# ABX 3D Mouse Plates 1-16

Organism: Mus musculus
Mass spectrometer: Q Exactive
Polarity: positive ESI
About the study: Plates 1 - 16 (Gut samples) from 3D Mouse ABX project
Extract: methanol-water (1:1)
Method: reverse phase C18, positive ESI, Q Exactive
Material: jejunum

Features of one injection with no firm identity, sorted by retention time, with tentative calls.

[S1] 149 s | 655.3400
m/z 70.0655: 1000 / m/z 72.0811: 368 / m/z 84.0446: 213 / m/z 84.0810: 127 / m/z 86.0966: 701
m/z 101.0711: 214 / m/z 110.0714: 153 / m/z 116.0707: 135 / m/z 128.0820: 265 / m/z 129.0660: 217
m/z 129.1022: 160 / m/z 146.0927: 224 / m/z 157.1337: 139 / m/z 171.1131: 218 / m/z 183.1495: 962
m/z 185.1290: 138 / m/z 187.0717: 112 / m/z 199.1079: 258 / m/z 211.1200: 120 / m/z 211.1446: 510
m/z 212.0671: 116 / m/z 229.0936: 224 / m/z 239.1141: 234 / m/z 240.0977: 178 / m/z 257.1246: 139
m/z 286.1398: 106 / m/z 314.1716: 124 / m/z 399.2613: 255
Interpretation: Ion formula probably C28H47N8O10+. A better scan would help confirm this.
Peaks:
m/z 286.1398 C12H20N3O5+
m/z 240.0977 C10H14N3O4+
m/z 239.1141 C10H15N4O3+
m/z 229.0936 C8H13N4O4+
m/z 212.0671 C8H10N3O4+
m/z 211.1446 C11H19N2O2+
m/z 211.1200 C9H15N4O2+
m/z 199.1079 C9H15N2O3+
m/z 187.0717 C7H11N2O4+
m/z 185.1290 C9H17N2O2+
m/z 183.1495 C10H19N2O+
m/z 171.1131 C8H15N2O2+
m/z 157.1337 C8H17N2O+
m/z 146.0927 C5H12N3O2+
m/z 129.0660 C5H9N2O2+
m/z 128.0820 C5H10N3O+
m/z 116.0707 C5H10NO2+
m/z 110.0714 C5H8N3+
m/z 101.0711 C4H9N2O+
m/z 86.0966 C5H12N+
m/z 84.0810 C5H10N+
m/z 84.0446 C4H6NO+
m/z 72.0811 C4H10N+
m/z 70.0655 C4H8N+

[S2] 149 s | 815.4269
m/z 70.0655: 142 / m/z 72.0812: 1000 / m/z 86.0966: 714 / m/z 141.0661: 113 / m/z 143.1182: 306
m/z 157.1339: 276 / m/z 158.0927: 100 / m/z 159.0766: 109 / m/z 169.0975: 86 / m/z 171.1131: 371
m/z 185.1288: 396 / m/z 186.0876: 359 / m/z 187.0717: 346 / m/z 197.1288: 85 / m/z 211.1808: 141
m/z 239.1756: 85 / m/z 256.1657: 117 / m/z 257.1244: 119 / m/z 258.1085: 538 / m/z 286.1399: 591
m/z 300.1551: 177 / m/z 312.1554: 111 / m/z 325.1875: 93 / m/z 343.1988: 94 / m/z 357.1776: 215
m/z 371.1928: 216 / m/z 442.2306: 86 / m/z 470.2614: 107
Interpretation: By mass alone: 171.1131 C8H15N2O2+, 169.0975 C8H13N2O2+, 159.0766 C6H11N2O3+, 158.0927 C6H12N3O2+, 157.1339 C8H17N2O+, 143.1182 C7H15N2O+, 141.0661 C6H9N2O2+, 86.0966 C5H12N+, 72.0812 C4H10N+, 70.0655 C4H8N+. Commonly read as 86.0966 (leucine or isoleucine immonium), though other structures fit.

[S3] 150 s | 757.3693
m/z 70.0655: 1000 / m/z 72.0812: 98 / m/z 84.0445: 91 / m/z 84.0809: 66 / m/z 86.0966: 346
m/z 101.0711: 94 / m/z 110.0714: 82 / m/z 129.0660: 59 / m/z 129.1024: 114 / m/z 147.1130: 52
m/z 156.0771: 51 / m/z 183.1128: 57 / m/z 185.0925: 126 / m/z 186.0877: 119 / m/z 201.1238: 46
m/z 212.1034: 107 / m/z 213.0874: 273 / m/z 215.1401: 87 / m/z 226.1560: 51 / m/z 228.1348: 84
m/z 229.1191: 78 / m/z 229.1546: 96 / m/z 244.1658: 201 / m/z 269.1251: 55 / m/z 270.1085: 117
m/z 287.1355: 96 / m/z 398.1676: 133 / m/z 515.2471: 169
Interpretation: Ion formula probably C32H53N8O13+. Class: Polypeptides.
Peaks:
m/z 270.1085 C11H16N3O5+
m/z 244.1658 C11H22N3O3+
m/z 229.1546 C11H21N2O3+
m/z 228.1348 C10H18N3O3+
m/z 226.1560 C11H20N3O2+
m/z 215.1401 C10H19N2O3+
m/z 213.0874 C9H13N2O4+
m/z 212.1034 C9H14N3O3+
m/z 201.1238 C9H17N2O3+
m/z 186.0877 C7H12N3O3+
m/z 185.0925 C8H13N2O3+
m/z 183.1128 C9H15N2O2+
m/z 156.0771 C6H10N3O2+
m/z 147.1130 C6H15N2O2+
m/z 129.0660 C5H9N2O2+
m/z 110.0714 C5H8N3+
m/z 101.0711 C4H9N2O+
m/z 86.0966 C5H12N+
m/z 84.0809 C5H10N+
m/z 84.0445 C4H6NO+
m/z 72.0812 C4H10N+
m/z 70.0655 C4H8N+

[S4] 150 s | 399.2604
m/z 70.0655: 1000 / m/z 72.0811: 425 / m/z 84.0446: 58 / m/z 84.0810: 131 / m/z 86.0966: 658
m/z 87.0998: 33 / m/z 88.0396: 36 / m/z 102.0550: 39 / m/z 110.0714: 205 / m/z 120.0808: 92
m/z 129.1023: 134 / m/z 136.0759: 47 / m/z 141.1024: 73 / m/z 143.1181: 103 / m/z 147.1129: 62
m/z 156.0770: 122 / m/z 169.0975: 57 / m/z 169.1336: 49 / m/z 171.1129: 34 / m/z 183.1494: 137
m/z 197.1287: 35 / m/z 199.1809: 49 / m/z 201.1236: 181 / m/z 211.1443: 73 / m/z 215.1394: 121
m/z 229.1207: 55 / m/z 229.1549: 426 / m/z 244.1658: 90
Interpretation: [M+H]+ of C19H34N4O5; a weak lead is CCC(C)C(NC(=O)C1CCCN1C(=O)C(NC(=O)C(C)N)C(C)C)C(=O)O or something close to it.
Structure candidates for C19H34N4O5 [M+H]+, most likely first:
CCC(C)C(NC(=O)C1CCCN1C(=O)C(NC(=O)C(C)N)C(C)C)C(=O)O, p=12%
CCC(C)C(NC(=O)C1CCCN1C(=O)C(C)NC(=O)C(N)C(C)C)C(=O)O (in silico), p=4%
none of these, p=84%
Peaks:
m/z 244.1658 C11H22N3O3+
m/z 229.1549 C11H21N2O3+
m/z 215.1394 C10H19N2O3+
m/z 211.1443 C11H19N2O2+
m/z 201.1236 C9H17N2O3+
m/z 199.1809 C11H23N2O+
m/z 183.1494 C10H19N2O+
m/z 169.1336 C9H17N2O+
m/z 169.0975 C8H13N2O2+
m/z 156.0770 C6H10N3O2+
m/z 147.1129 C6H15N2O2+
m/z 143.1181 C7H15N2O+
m/z 141.1024 C7H13N2O+
m/z 136.0759 C8H10NO+
m/z 120.0808 C8H10N+
m/z 110.0714 C5H8N3+
m/z 86.0966 C5H12N+
m/z 84.0810 C5H10N+
m/z 84.0446 C4H6NO+
m/z 72.0811 C4H10N+
m/z 70.0655 C4H8N+

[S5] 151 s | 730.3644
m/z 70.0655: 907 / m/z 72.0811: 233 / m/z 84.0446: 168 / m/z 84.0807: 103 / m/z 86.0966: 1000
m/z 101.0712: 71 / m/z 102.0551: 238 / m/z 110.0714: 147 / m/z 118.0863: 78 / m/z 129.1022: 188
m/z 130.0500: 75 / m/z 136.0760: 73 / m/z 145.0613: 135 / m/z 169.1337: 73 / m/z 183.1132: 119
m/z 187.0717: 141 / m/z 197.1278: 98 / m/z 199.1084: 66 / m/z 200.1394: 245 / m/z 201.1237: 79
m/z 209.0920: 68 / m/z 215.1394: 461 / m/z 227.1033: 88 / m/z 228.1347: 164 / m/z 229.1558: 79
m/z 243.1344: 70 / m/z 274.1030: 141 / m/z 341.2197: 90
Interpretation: Ion formula probably C43H48N5O6+.
Peaks:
m/z 341.2197 C16H29N4O4+
m/z 274.1030 C10H16N3O6+
m/z 243.1344 C11H19N2O4+
m/z 229.1558 C11H21N2O3+
m/z 228.1347 C10H18N3O3+
m/z 227.1033 C10H15N2O4+
m/z 215.1394 C10H19N2O3+
m/z 209.0920 C10H13N2O3+
m/z 201.1237 C9H17N2O3+
m/z 200.1394 C9H18N3O2+
m/z 199.1084 C9H15N2O3+
m/z 187.0717 C7H11N2O4+
m/z 183.1132 C9H15N2O2+
m/z 169.1337 C9H17N2O+
m/z 145.0613 C5H9N2O3+
m/z 136.0760 C8H10NO+
m/z 130.0500 C5H8NO3+
m/z 118.0863 C5H12NO2+
m/z 110.0714 C5H8N3+
m/z 102.0551 C4H8NO2+
m/z 101.0712 C4H9N2O+
m/z 86.0966 C5H12N+
m/z 84.0807 C5H10N+
m/z 84.0446 C4H6NO+
m/z 72.0811 C4H10N+
m/z 70.0655 C4H8N+

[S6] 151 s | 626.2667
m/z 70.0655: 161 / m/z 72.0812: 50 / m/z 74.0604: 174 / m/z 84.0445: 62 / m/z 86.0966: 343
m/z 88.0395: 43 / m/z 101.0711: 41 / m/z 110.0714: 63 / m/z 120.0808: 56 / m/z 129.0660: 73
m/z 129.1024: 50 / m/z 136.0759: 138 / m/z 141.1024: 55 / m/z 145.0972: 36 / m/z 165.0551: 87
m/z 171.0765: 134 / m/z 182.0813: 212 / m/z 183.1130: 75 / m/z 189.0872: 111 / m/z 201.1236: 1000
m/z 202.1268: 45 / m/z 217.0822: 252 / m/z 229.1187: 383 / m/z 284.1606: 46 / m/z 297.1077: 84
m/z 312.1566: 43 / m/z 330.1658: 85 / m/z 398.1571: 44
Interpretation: [M+H]+ of C27H39N5O12; a weak lead is CC(C)CC(NC(=O)C(N)CC(=O)O)C(=O)NC(C(=O)NC(CC(=O)O)C(=O)NC(Cc1ccc(O)cc1)C(=O)O)C(C)O or something close to it. Class: Polypeptides.
Structure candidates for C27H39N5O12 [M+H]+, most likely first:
CC(C)CC(NC(=O)C(N)CC(=O)O)C(=O)NC(C(=O)NC(CC(=O)O)C(=O)NC(Cc1ccc(O)cc1)C(=O)O)C(C)O, p=52%
none of these, p=48%
Peaks:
m/z 398.1571 C17H24N3O8+
m/z 330.1658 C14H24N3O6+
m/z 312.1566 C14H22N3O5+
m/z 297.1077 C13H17N2O6+
m/z 284.1606 C13H22N3O4+
m/z 229.1187 C10H17N2O4+
m/z 217.0822 C8H13N2O5+
m/z 201.1236 C9H17N2O3+
m/z 189.0872 C7H13N2O4+
m/z 183.1130 C9H15N2O2+
m/z 182.0813 C9H12NO3+
m/z 171.0765 C7H11N2O3+
m/z 165.0551 C9H9O3+
m/z 141.1024 C7H13N2O+
m/z 136.0759 C8H10NO+
m/z 129.0660 C5H9N2O2+
m/z 120.0808 C8H10N+
m/z 110.0714 C5H8N3+
m/z 101.0711 C4H9N2O+
m/z 88.0395 C3H6NO2+
m/z 86.0966 C5H12N+
m/z 84.0445 C4H6NO+
m/z 74.0604 C3H8NO+
m/z 72.0812 C4H10N+
m/z 70.0655 C4H8N+

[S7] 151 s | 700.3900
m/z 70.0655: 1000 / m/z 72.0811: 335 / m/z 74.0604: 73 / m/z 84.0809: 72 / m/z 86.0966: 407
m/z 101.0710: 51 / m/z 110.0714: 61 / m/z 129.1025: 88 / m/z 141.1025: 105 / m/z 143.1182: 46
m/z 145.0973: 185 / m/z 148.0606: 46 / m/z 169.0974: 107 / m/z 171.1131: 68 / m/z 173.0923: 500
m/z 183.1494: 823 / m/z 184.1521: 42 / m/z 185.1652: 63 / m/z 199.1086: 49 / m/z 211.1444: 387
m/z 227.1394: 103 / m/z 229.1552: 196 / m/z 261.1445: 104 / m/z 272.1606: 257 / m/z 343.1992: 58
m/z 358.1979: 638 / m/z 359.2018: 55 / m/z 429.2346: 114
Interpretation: Likely formula C31H53N7O11 ([M+H]+, ion C31H54N7O11+).
Structure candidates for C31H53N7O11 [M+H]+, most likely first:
CC(C)CC(NC(=O)C1CCCN1C(=O)C(C)NC(=O)C(NC(=O)C(C)NC(=O)C(N)C(C)O)C(C)C)C(=O)NC(CCC(=O)O)C(=O)O (in silico), p=13%
none of these, p=87%
Peaks:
m/z 343.1992 C15H27N4O5+
m/z 272.1606 C12H22N3O4+
m/z 261.1445 C11H21N2O5+
m/z 229.1552 C11H21N2O3+
m/z 227.1394 C11H19N2O3+
m/z 211.1444 C11H19N2O2+
m/z 199.1086 C9H15N2O3+
m/z 185.1652 C10H21N2O+
m/z 183.1494 C10H19N2O+
m/z 173.0923 C7H13N2O3+
m/z 171.1131 C8H15N2O2+
m/z 169.0974 C8H13N2O2+
m/z 148.0606 C5H10NO4+
m/z 145.0973 C6H13N2O2+
m/z 143.1182 C7H15N2O+
m/z 141.1025 C7H13N2O+
m/z 110.0714 C5H8N3+
m/z 101.0710 C4H9N2O+
m/z 86.0966 C5H12N+
m/z 84.0809 C5H10N+
m/z 74.0604 C3H8NO+
m/z 72.0811 C4H10N+
m/z 70.0655 C4H8N+

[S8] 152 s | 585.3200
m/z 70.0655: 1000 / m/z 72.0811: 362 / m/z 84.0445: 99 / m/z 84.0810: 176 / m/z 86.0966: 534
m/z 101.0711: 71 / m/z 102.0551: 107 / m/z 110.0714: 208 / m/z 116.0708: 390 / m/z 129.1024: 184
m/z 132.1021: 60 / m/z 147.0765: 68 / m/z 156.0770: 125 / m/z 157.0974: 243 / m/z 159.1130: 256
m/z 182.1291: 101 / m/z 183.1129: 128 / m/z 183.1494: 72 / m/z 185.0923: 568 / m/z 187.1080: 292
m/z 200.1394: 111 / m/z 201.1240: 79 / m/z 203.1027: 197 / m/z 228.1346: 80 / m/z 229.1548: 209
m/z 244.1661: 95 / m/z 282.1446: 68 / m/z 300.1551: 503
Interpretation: By mass alone: 159.1130 C7H15N2O2+, 157.0974 C7H13N2O2+, 156.0770 C6H10N3O2+, 147.0765 C5H11N2O3+, 132.1021 C6H14NO2+, 116.0708 C5H10NO2+, 110.0714 C5H8N3+, 102.0551 C4H8NO2+, 101.0711 C4H9N2O+, 86.0966 C5H12N+, 84.0810 C5H10N+, 84.0445 C4H6NO+, 72.0811 C4H10N+, 70.0655 C4H8N+. Commonly read as 110.0714 (histidine immonium), 86.0966 (leucine or isoleucine immonium), 84.0810 (lysine or pipecolate immonium), though other structures fit.
